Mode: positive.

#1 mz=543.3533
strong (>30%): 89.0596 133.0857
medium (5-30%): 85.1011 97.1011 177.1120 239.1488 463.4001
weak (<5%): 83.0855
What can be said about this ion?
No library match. Ranked ion formulas (unconfirmed): C29H51O9+ 0.18. Low-mass fragments fit 97.1011 C7H13+, 89.0596 C4H9O2+, 85.1011 C6H13+. Often a marker: 89.0596 (polyethylene glycol unit); isomers are possible. Observed at 6.8 min.

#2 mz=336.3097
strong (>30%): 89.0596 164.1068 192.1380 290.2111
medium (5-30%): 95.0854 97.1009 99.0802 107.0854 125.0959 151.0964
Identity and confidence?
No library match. No formula scored well. Low-mass fragments fit 151.0964 C6H15O4+, 125.0959 C8H13O+, 107.0854 C8H11+, 99.0802 C6H11O+, 97.1009 C7H13+, 95.0854 C7H11+, 89.0596 C4H9O2+. Often a marker: 89.0596 (polyethylene glycol unit); isomers are possible. Observed at 6.8 min.

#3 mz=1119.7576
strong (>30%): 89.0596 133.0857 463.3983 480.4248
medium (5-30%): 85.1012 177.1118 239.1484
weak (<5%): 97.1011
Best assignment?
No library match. No formula scored well. Low-mass fragments fit 89.0596 C4H9O2+, 85.1012 C6H13+. Often a marker: 89.0596 (polyethylene glycol unit); isomers are possible. Observed at 6.8 min.

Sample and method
Study organism: Homo sapiens
Mass spectrometer: Q Exactive
Extract: ethanol
Setting: house
Material: surface swab
Data set: Homechem LCMS data
